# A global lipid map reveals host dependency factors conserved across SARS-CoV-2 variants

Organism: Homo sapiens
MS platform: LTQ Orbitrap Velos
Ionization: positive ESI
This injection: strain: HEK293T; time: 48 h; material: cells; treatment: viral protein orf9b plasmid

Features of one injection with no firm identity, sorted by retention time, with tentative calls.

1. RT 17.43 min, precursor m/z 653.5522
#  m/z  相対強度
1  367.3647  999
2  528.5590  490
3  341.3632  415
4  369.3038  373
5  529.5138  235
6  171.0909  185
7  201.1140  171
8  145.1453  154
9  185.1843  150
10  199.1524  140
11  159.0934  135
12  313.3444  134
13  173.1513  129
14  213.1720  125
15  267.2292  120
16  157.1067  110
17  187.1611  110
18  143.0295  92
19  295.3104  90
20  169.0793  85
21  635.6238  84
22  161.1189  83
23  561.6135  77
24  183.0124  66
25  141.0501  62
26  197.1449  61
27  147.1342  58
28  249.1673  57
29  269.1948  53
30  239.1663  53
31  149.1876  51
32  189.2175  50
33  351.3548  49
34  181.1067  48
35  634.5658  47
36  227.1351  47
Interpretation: The ion is C43H73O4+. A better scan would help confirm this. Much of the strong signal is not assigned to this ion.

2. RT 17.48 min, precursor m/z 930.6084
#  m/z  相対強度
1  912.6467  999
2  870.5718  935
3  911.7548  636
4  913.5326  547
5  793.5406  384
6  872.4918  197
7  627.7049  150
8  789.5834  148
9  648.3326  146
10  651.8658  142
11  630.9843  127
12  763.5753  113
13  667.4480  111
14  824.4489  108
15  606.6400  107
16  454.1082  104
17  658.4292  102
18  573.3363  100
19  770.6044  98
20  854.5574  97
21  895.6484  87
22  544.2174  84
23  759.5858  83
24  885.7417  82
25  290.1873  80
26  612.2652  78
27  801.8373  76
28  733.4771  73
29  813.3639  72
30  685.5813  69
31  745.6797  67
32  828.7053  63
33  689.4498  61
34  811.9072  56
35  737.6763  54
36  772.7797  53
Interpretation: Tentative composition C49H89NO13P+. Much of the strong signal is not assigned to this ion.

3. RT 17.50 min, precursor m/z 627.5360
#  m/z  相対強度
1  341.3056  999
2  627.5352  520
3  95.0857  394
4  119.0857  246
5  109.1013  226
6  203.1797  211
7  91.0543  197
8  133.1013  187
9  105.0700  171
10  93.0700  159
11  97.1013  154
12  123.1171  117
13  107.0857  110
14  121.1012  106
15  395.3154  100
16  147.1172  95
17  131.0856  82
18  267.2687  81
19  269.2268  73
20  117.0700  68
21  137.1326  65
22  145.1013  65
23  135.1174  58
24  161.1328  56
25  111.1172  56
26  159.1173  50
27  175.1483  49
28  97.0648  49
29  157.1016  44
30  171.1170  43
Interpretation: Tentative composition C41H71O4+.
Peak assignments: 627.5352 = precursor | 395.3154 = C24H43O4+ | 341.3056 = C21H41O3+ | 269.2268 = C20H29+ | 267.2687 = C18H35O+ | 203.1797 = C15H23+ | 175.1483 = C13H19+ | 171.1170 = C13H15+ | 161.1328 = C12H17+ | 159.1173 = C12H15+ | 157.1016 = C12H13+ | 147.1172 = C11H15+ | 145.1013 = C11H13+ | 137.1326 = C10H17+ | 135.1174 = C10H15+ | 133.1013 = C10H13+ | 131.0856 = C10H11+ | 123.1171 = C9H15+ | 121.1012 = C9H13+ | 119.0857 = C9H11+ | 117.0700 = C9H9+ | 111.1172 = C8H15+ | 109.1013 = C8H13+ | 107.0857 = C8H11+ | 105.0700 = C8H9+ | 97.1013 = C7H13+ | 97.0648 = C6H9O+ | 95.0857 = C7H11+ | 93.0700 = C7H9+ | 91.0543 = C7H7+

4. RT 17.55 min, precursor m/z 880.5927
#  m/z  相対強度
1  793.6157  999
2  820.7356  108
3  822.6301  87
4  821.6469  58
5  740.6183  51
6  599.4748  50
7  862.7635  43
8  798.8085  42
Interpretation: Tentative composition C45H87NO13P+. Much of the strong signal is not assigned to this ion.

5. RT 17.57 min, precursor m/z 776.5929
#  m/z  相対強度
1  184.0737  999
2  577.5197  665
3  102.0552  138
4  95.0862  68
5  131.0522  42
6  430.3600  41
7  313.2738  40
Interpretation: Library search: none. Formula: undetermined. By mass alone: 102.0552 C4H8NO2+, 95.0862 C7H11+.

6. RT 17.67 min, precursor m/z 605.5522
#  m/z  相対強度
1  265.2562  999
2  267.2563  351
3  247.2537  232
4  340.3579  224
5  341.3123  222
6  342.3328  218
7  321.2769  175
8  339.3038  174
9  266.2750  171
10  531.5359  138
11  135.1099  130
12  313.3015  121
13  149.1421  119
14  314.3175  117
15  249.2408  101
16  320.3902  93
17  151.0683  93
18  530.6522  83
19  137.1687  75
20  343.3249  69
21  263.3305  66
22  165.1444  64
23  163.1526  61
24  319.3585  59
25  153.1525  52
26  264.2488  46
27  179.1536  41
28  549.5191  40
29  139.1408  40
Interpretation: The ion is C39H73O4+. A better scan would help confirm this. Much of the strong signal is not assigned to this ion.

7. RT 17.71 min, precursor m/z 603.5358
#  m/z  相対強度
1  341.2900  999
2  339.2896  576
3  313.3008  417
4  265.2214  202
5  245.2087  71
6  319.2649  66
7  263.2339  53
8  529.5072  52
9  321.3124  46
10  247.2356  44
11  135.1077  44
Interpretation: Tentative composition C39H71O4+. Much of the strong signal is not assigned to this ion.

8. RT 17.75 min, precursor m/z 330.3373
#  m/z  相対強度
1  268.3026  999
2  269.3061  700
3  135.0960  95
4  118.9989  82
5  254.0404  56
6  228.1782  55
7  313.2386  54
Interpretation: The ion is C20H44NO2+. Much of the strong signal is not assigned to this ion.

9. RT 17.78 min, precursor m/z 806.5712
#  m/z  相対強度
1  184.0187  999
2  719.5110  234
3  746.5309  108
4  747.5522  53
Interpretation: Tentative composition C46H81NO8P+. A better scan would help confirm this. Much of the strong signal is not assigned to this ion.

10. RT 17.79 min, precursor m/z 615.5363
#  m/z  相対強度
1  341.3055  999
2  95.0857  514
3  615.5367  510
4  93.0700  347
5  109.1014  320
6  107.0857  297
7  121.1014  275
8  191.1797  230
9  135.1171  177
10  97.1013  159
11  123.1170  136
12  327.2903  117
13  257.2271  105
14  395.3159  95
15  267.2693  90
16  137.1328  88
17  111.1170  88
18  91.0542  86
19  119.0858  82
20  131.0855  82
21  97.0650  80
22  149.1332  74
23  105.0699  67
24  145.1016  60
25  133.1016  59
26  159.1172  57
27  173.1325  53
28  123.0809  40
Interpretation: Tentative composition C40H71O4+. Likely class: Glycerolipids. Confidence 0.87.
Peak assignments: 615.5367 = precursor | 395.3159 = C24H43O4+ | 341.3055 = C21H41O3+ | 327.2903 = C20H39O3+ | 267.2693 = C18H35O+ | 257.2271 = C19H29+ | 191.1797 = C14H23+ | 173.1325 = C13H17+ | 159.1172 = C12H15+ | 149.1332 = C11H17+ | 145.1016 = C11H13+ | 137.1328 = C10H17+ | 135.1171 = C10H15+ | 133.1016 = C10H13+ | 131.0855 = C10H11+ | 123.1170 = C9H15+ | 123.0809 = C8H11O+ | 121.1014 = C9H13+ | 119.0858 = C9H11+ | 111.1170 = C8H15+ | 109.1014 = C8H13+ | 107.0857 = C8H11+ | 105.0699 = C8H9+ | 97.1013 = C7H13+ | 97.0650 = C6H9O+ | 95.0857 = C7H11+ | 93.0700 = C7H9+ | 91.0542 = C7H7+

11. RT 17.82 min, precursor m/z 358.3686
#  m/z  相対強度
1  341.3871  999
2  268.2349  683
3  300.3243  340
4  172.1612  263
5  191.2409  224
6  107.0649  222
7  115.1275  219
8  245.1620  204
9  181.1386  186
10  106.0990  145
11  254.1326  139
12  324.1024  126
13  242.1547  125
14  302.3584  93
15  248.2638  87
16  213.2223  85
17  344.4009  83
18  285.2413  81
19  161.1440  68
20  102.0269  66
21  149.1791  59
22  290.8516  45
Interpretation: Tentative composition C22H48NO2+. Much of the strong signal is not assigned to this ion.

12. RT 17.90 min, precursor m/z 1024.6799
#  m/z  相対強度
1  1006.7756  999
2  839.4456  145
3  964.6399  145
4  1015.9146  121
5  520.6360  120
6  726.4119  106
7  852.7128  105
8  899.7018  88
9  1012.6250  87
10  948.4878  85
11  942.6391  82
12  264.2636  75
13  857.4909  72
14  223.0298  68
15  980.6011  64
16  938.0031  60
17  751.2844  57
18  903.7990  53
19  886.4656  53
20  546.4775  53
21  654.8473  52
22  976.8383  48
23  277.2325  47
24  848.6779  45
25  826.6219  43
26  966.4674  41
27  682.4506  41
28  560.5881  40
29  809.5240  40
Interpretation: Tentative composition C52H98NO18+.

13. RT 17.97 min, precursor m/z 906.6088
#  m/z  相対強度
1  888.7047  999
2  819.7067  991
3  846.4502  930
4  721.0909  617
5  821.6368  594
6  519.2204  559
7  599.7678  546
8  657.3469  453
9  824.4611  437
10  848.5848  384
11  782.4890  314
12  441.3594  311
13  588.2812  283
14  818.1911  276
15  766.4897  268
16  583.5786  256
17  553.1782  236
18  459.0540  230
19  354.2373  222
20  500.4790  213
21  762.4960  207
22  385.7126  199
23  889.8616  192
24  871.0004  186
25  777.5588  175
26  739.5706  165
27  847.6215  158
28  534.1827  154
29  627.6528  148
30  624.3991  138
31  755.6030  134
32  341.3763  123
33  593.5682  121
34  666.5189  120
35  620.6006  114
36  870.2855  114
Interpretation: Tentative composition C47H89NO13P+. A better scan would help confirm this.

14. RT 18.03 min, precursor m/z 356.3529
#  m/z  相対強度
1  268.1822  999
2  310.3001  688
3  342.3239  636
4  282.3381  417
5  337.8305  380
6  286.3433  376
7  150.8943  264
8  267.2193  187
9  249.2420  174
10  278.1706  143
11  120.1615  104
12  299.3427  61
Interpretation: The ion is C22H46NO2+.

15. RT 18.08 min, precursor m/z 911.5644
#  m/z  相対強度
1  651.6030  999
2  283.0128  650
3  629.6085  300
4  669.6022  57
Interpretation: Ion C47H85NaO13P+, likely [M+Na]+ of C47H85O13P; structure open. A better scan would help confirm this. Confidence 0.74.
Peak assignments: 669.6022 = C41H81O6+ | 629.6085 = C39H81O5+

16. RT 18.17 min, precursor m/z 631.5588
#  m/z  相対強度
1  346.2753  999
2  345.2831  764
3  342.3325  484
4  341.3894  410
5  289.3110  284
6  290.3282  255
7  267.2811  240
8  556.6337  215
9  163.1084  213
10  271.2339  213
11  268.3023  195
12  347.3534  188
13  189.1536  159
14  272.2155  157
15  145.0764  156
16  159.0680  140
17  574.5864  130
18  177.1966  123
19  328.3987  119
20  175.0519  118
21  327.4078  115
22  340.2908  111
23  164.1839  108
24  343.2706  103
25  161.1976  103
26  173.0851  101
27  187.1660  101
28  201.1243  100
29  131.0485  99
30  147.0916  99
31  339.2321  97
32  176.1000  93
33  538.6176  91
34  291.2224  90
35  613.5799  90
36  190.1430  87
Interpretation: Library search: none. Formula: undetermined. By mass alone: 163.1084 C6H15N2O3+, 147.0916 C9H11N2+, 145.0764 C9H9N2+.
